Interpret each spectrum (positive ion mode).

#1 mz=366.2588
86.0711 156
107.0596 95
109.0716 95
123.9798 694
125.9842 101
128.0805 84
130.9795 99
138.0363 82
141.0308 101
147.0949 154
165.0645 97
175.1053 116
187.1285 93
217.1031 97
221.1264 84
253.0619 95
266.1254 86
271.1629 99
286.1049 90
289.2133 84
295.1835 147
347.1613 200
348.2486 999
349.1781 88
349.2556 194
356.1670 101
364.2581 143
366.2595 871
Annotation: By mass alone: 107.0596 C6H7N2+, 86.0711 C3H8N3+. RT = 335 s

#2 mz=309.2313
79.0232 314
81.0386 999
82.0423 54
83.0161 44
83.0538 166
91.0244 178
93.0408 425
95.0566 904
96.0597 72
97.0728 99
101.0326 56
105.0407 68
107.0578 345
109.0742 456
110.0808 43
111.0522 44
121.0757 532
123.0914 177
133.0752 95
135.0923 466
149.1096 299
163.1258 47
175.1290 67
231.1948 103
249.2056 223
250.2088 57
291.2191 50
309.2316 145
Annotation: By mass alone: 133.0752 C8H9N2+, 123.0914 C7H11N2+, 121.0757 C7H9N2+. RT = 339 s

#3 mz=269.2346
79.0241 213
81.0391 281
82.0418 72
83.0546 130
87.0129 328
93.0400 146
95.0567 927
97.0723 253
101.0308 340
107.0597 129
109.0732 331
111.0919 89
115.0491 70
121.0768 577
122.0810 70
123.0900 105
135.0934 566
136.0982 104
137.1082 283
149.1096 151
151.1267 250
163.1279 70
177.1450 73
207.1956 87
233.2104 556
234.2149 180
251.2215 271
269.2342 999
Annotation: By mass alone: 111.0919 C6H11N2+. RT = 341 s

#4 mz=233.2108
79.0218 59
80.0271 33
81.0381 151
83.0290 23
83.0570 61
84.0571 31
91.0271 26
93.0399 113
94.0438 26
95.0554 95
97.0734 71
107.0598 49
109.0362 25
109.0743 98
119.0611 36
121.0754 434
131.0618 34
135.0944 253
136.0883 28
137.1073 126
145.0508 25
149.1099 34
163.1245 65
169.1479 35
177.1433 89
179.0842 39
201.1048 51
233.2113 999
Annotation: No confident match or formula. RT = 341 s

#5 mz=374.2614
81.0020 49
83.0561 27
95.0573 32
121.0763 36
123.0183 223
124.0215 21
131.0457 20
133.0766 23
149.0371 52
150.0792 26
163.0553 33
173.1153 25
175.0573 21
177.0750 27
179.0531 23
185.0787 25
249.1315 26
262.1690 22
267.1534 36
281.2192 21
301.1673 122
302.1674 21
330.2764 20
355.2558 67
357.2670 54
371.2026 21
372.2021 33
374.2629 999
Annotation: By mass alone: 123.0183 C5H3N2O2+, 121.0763 C7H9N2+. RT = 342 s

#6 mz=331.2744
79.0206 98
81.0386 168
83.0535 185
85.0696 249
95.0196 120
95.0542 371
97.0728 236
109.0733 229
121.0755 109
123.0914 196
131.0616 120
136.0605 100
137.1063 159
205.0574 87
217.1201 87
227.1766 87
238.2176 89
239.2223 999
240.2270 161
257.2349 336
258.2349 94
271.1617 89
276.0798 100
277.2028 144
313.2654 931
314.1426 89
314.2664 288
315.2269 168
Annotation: By mass alone: 123.0914 C7H11N2+, 121.0755 C7H9N2+. RT = 344 s

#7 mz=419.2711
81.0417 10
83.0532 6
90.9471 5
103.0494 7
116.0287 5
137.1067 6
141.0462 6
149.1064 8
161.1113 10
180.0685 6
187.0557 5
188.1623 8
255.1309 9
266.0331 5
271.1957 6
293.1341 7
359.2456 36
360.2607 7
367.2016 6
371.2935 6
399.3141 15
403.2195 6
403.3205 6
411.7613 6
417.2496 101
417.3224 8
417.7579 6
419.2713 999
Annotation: By mass alone: 137.1067 C8H13N2+, 103.0494 C3H7N2O2+. RT = 347 s

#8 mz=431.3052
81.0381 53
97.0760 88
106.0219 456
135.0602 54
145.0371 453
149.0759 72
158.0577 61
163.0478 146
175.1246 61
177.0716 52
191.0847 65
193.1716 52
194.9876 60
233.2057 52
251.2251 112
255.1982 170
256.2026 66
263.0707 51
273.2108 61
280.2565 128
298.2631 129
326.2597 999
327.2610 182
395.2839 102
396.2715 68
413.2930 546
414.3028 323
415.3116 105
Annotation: Mass differences fit H2O to 413.2930. By mass alone: 97.0760 C5H9N2+. RT = 348 s

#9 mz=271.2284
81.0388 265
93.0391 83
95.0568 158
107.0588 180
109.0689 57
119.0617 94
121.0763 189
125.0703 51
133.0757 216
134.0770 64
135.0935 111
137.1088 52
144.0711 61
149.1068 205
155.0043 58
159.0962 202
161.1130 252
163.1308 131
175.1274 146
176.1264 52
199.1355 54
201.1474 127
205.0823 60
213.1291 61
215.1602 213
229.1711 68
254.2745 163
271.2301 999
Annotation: Unknown. RT = 349 s

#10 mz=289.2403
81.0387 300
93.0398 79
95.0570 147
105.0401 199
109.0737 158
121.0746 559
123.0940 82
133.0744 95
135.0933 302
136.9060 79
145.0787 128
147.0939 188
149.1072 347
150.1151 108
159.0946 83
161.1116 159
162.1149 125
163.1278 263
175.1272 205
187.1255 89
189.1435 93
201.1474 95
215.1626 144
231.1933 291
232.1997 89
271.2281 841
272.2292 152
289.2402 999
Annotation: Mass differences fit H2O to 271.2281. By mass alone: 149.1072 C9H13N2+. RT = 350 s

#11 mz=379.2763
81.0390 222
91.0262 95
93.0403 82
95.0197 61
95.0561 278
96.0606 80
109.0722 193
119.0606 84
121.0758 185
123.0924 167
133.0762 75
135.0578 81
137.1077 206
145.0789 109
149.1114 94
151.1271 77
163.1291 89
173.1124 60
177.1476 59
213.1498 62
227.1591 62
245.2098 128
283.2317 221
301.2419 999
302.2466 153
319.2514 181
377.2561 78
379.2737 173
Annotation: By mass alone: 137.1077 C8H13N2+, 133.0762 C8H9N2+, 123.0924 C7H11N2+, 121.0758 C7H9N2+, 119.0606 C7H7N2+. RT = 350 s

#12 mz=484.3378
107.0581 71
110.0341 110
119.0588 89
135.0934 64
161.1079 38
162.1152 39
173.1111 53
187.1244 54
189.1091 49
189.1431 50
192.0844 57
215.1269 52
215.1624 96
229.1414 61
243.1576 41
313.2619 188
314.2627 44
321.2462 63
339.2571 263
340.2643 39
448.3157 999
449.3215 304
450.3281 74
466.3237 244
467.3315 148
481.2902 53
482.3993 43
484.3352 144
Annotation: Mass differences fit H2O to 466.3237, 2 H2O to 448.3157. By mass alone: 110.0341 C4H4N3O+. RT = 351 s

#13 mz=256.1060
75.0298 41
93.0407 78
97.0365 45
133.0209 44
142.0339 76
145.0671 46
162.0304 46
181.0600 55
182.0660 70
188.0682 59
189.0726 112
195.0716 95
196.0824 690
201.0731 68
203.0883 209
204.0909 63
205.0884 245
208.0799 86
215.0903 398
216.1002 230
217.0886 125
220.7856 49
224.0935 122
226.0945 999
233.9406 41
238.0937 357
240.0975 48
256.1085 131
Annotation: Mass differences fit H2O to 238.0937, CH2O to 226.0945. RT = 352 s

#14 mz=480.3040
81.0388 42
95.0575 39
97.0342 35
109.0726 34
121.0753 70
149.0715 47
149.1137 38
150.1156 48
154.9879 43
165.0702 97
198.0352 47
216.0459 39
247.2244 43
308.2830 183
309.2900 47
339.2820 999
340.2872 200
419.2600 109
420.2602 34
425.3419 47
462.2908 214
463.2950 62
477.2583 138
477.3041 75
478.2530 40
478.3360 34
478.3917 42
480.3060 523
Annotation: Mass differences fit H2O to 462.2908, C2H8NO4P to 339.2820. By mass alone: 121.0753 C7H9N2+. RT = 354 s

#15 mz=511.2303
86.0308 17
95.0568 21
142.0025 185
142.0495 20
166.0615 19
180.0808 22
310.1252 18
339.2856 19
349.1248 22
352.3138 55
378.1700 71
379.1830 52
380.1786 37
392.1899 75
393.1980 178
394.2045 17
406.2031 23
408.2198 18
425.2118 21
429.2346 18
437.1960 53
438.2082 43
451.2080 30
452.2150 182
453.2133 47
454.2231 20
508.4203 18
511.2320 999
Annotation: Mass differences fit C2H4O2 to 451.2080. By mass alone: 142.0495 C6H8NO3+. RT = 354 s

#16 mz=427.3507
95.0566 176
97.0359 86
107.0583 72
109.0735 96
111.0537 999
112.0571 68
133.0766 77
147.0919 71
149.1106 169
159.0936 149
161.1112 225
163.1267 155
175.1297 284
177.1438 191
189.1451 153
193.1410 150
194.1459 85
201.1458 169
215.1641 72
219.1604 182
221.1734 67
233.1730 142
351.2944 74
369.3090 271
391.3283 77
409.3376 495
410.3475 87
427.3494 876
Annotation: Mass differences fit H2O to 409.3376. By mass alone: 147.0919 C9H11N2+. RT = 355 s

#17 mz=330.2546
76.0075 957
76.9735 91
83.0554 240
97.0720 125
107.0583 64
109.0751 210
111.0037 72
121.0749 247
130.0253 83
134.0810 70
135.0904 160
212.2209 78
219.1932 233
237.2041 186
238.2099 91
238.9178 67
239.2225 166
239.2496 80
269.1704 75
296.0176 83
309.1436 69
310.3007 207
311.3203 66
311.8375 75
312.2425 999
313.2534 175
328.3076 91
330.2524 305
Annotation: Mass differences fit H2O to 312.2425. By mass alone: 109.0751 C6H9N2+. RT = 356 s

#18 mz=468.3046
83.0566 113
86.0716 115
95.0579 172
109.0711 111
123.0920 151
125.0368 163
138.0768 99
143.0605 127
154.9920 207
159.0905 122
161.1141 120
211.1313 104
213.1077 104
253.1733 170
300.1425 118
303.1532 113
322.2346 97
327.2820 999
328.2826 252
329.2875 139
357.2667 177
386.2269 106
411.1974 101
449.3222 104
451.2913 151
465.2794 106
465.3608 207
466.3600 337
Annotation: Mass differences fit C2H8NO4P to 327.2820. By mass alone: 143.0605 C9H7N2+, 123.0920 C7H11N2+. RT = 358 s

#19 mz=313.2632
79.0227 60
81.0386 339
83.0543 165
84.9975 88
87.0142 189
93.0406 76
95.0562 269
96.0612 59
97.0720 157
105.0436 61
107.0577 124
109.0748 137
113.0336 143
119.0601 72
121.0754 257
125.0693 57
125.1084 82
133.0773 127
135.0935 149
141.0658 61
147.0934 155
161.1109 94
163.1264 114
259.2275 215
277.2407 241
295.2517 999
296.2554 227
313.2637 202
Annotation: Mass differences fit H2O to 295.2517, 2 H2O to 277.2407. By mass alone: 121.0754 C7H9N2+, 119.0601 C7H7N2+. RT = 360 s

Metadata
Species: Homo sapiens
Mass spectrometer: maXis
Treatment: storage in 95% ethanol
Material: feces on swab
Title: 20200205 FecalKit LCMS Evaluation
